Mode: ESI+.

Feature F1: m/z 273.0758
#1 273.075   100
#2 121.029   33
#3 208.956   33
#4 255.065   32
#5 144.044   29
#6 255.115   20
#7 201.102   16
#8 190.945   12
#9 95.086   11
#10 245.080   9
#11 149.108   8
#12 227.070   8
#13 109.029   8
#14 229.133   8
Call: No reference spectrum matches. No confident formula. Low-mass fragments fit 109.029 C6H5O2+, 95.086 C7H11+. Observed at 11.6 min.

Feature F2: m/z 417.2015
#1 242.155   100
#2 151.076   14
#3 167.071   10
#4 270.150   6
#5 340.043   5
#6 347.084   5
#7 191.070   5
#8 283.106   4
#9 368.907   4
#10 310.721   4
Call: Best ion formula, uncertain: C22H29N2O6+. Observed at 11.6 min.
Annotated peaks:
- 151.076 C9H11O2+
- 167.071 C9H11O3+
- 242.155 C16H20NO+
- 270.150 C17H20NO2+
Possible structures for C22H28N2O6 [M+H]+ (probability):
- CCCC1(CC(=O)NC(CC(=O)O)C(=O)O)OCCc2c1[nH]c1c(CC)cccc21 (in silico), p=11%
- CC(C=CC(=O)NC(CCC(=O)O)C(=O)O)=CC(C)C(=O)c1ccc(N(C)C)cc1, p=6%
- none of these, p=83%

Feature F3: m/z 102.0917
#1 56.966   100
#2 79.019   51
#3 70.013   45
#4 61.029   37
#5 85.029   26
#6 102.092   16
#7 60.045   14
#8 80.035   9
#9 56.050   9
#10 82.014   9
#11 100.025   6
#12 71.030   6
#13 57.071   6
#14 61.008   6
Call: Best ion formula, uncertain: C5H12NO+. This spectrum alone may not be enough to confirm it. Much of the strong signal is not assigned to this ion. Observed at 11.6 min.

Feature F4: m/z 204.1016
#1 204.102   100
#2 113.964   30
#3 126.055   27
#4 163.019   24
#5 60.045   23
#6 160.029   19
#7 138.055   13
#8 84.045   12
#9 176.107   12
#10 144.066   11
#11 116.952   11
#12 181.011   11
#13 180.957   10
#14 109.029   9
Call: Best ion formula, uncertain: C12H14NO2+. Observed at 11.6 min.

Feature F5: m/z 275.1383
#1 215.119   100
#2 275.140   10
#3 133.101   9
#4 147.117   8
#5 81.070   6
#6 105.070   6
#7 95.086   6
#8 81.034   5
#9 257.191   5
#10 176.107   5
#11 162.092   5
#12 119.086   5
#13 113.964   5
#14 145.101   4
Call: Best ion formula, uncertain: C15H19N2O3+. Observed at 11.7 min.
Annotated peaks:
- 81.034 C5H5O+
- 81.070 C6H9+
- 95.086 C7H11+
- 105.070 C8H9+
- 119.086 C9H11+
- 133.101 C10H13+
- 145.101 C11H13+
- 147.117 C11H15+
- 162.092 C10H12NO+
- 176.107 C11H14NO+
- 215.119 C13H15N2O+
- 275.140 C15H19N2O3+ (precursor)

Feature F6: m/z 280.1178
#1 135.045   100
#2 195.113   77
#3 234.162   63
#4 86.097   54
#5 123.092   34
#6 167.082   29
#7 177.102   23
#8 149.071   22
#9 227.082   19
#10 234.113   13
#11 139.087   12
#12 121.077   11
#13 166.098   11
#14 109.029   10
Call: Best ion formula, uncertain: C14H18NO5+. Observed at 11.7 min.

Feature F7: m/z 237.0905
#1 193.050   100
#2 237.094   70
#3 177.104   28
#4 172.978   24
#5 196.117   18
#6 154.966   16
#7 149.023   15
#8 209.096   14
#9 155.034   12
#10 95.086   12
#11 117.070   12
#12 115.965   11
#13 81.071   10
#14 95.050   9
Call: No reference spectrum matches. No confident formula. Neutral losses: CO to 209.096. Low-mass fragments fit 117.070 C9H9+, 95.086 C7H11+, 95.050 C6H7O+, 81.071 C6H9+. Observed at 11.7 min.

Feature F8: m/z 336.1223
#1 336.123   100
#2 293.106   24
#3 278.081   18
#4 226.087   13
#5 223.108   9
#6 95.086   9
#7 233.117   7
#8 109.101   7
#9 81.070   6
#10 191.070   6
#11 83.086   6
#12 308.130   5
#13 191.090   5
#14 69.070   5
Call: Best ion formula, uncertain: C20H18NO4+. A better scan would help confirm this. Observed at 11.7 min.
Annotated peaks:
- 69.070 C5H9+
- 81.070 C6H9+
- 83.086 C6H11+
- 95.086 C7H11+
- 191.070 C11H11O3+
- 226.087 C14H12NO2+
- 293.106 C18H15NO3+•
- 308.130 C19H18NO3+
- 336.123 C20H18NO4+ (precursor)

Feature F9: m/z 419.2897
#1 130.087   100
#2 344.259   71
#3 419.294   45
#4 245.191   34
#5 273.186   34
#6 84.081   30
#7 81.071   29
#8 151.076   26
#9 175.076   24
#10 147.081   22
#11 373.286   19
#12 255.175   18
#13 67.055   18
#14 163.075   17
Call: Likely formula C24H38N2O4 ([M+H]+, ion C24H39N2O4+). Observed at 11.7 min.
Annotated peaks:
- 67.055 C5H7+
- 81.071 C6H9+
- 84.081 C5H10N+
- 130.087 C6H12NO2+
- 147.081 C10H11O+
- 151.076 C9H11O2+
- 163.075 C10H11O2+
- 175.076 C11H11O2+
- 245.191 C17H25O+
- 255.175 C18H23O+
- 273.186 C18H25O2+
- 373.286 C23H37N2O2+
- 419.294 C24H39N2O4+ (precursor)

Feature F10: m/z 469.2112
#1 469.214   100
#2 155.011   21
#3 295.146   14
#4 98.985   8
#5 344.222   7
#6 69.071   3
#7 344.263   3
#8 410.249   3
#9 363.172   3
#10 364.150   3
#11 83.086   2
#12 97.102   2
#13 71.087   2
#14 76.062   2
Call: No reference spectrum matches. No confident formula. Low-mass fragments fit 97.102 C7H13+, 83.086 C6H11+, 69.071 C5H9+. Observed at 11.7 min.

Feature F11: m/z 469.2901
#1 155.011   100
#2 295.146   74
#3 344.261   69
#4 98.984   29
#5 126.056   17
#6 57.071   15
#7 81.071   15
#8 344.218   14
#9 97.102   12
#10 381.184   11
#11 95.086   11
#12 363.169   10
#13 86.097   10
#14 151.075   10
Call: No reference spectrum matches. No confident formula. Low-mass fragments fit 126.056 C6H8NO2+, 97.102 C7H13+, 95.086 C7H11+, 86.097 C5H12N+, 81.071 C6H9+, 57.071 C4H9+. Observed at 11.8 min.

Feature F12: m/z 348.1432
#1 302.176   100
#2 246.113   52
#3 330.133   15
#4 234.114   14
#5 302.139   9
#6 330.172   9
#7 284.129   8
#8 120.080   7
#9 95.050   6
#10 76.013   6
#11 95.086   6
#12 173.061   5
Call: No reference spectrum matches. No confident formula. Low-mass fragments fit 95.086 C7H11+, 95.050 C6H7O+. Observed at 11.8 min.

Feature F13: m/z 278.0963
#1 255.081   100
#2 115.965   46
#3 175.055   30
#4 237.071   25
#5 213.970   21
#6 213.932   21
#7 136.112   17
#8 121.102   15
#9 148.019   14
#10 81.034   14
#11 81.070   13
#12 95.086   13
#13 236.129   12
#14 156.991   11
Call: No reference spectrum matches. No confident formula. Low-mass fragments fit 136.112 C9H14N+, 121.102 C9H13+, 95.086 C7H11+, 81.070 C6H9+, 81.034 C5H5O+. Observed at 11.8 min.

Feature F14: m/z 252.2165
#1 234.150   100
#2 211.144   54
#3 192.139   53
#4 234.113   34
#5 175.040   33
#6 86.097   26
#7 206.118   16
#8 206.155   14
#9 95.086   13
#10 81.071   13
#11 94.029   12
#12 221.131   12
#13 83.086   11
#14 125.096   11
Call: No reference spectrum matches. No confident formula. Observed at 11.8 min.

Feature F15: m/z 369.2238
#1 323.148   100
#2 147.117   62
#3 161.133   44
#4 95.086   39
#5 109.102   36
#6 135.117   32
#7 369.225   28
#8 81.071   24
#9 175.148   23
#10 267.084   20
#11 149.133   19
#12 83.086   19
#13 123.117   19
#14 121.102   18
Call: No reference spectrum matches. No confident formula. Low-mass fragments fit 161.133 C12H17+, 149.133 C11H17+, 147.117 C11H15+, 135.117 C10H15+, 123.117 C9H15+, 121.102 C9H13+, 109.102 C8H13+, 95.086 C7H11+, 83.086 C6H11+, 81.071 C6H9+. Observed at 11.8 min.

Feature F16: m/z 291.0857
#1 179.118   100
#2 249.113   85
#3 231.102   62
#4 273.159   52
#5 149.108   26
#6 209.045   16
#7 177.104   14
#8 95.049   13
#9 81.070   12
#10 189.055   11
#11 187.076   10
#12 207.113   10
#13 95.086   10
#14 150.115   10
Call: Best ion formula, uncertain: C15H15O6+. Another ion of the same compound would help confirm this. Observed at 11.8 min.

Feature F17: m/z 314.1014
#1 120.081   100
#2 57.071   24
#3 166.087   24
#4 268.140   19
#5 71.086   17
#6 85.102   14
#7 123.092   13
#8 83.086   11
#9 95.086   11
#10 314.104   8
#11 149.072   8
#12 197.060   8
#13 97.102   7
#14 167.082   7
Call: Best ion formula, uncertain: C17H16NO5+. A better scan would help confirm this. Observed at 11.8 min.
Annotated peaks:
- 57.071 C4H9+
- 95.086 C7H11+
- 120.081 C8H10N+
- 166.087 C9H12NO2+
- 197.060 C13H9O2+
- 314.104 C17H16NO5+ (precursor)

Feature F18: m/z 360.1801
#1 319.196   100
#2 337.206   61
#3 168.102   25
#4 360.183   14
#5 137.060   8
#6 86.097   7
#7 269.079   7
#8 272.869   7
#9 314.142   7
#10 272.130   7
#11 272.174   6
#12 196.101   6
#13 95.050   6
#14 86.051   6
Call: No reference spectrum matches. No confident formula. Low-mass fragments fit 95.050 C6H7O+, 86.097 C5H12N+. Observed at 11.8 min.

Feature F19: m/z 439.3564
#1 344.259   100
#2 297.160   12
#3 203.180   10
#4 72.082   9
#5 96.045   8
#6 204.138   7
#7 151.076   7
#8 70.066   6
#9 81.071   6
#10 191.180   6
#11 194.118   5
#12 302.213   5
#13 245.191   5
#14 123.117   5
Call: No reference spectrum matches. No confident formula. Low-mass fragments fit 96.045 C5H6NO+, 81.071 C6H9+, 72.082 C4H10N+, 70.066 C4H8N+. Observed at 11.9 min.

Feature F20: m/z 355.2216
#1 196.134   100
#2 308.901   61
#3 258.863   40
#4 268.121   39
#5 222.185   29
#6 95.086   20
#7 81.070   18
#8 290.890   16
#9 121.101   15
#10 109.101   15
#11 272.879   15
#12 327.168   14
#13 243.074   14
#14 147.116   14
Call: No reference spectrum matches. No confident formula. Low-mass fragments fit 109.101 C8H13+, 95.086 C7H11+, 81.070 C6H9+. Observed at 11.9 min.

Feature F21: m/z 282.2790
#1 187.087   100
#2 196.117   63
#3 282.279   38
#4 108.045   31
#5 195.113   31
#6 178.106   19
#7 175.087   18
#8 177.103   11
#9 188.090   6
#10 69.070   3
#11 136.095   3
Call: Best ion formula, uncertain: C18H36NO+. This spectrum alone may not be enough to confirm it. Much of the strong signal is not assigned to this ion. Observed at 11.9 min.

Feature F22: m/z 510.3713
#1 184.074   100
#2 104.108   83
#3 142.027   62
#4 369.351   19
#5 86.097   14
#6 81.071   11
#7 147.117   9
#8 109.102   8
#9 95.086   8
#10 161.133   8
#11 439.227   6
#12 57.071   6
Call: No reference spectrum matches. No confident formula. Low-mass fragments fit 161.133 C12H17+, 109.102 C8H13+, 104.108 C5H14NO+, 95.086 C7H11+, 86.097 C5H12N+, 81.071 C6H9+, 57.071 C4H9+. Observed at 11.9 min.

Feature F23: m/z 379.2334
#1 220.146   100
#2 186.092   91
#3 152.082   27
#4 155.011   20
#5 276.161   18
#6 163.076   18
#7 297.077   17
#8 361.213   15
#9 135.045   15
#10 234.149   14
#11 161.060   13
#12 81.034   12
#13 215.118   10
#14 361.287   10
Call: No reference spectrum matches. Formula candidates: C19H31N4O4+ (score 0.29, explains 75%). Low-mass fragments fit 152.082 C7H10N3O+, 81.034 C5H5O+. Observed at 11.9 min.

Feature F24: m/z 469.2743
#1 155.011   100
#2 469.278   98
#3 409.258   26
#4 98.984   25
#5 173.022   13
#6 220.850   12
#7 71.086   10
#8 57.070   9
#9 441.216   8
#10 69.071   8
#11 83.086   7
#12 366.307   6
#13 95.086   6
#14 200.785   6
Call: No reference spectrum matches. No confident formula. Low-mass fragments fit 95.086 C7H11+, 71.086 C5H11+, 57.070 C4H9+. Observed at 12.0 min.

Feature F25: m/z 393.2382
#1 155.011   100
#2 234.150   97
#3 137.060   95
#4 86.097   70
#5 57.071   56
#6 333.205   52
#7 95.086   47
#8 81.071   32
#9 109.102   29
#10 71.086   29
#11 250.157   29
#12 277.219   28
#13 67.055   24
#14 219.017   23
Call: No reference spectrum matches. No confident formula. Low-mass fragments fit 109.102 C8H13+, 95.086 C7H11+, 86.097 C5H12N+, 71.086 C5H11+. Observed at 12.0 min.

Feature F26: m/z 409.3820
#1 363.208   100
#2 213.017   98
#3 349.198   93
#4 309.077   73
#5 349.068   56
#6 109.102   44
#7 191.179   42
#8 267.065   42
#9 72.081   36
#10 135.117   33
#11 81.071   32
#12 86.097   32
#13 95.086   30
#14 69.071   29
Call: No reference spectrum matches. No confident formula. Low-mass fragments fit 109.102 C8H13+, 95.086 C7H11+, 86.097 C5H12N+, 81.071 C6H9+, 72.081 C4H10N+, 69.071 C5H9+. Observed at 12.0 min.

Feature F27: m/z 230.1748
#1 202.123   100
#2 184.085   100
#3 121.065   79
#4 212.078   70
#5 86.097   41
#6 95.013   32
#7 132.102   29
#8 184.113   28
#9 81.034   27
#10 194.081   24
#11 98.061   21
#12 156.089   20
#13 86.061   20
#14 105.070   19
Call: Best ion formula, uncertain: C12H24NO3+. Observed at 12.0 min.

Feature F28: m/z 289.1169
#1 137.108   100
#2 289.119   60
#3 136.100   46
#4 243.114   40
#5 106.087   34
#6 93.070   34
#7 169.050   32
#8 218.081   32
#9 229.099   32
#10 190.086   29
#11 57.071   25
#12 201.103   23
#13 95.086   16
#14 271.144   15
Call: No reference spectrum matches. No confident formula. Low-mass fragments fit 137.108 C8H13N2+, 106.087 C4H12NO2+, 95.086 C7H11+, 93.070 C7H9+. Observed at 12.0 min.

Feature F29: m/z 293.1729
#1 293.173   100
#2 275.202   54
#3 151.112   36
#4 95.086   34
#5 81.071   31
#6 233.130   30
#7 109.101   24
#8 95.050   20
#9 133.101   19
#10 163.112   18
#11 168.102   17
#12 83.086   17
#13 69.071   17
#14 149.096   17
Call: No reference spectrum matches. No confident formula. Low-mass fragments fit 151.112 C10H15O+, 109.101 C8H13+, 95.086 C7H11+, 95.050 C6H7O+, 83.086 C6H11+, 81.071 C6H9+, 69.071 C5H9+. Observed at 12.0 min.

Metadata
Source given for the study: cereal vinegar sediment (food)
MS platform: Q Exactive HF-X
Method: positive mode, HSS T3, Q Exactive HF-X
Material: cereal vinegar sediment
Extract: 80% methanol
Title: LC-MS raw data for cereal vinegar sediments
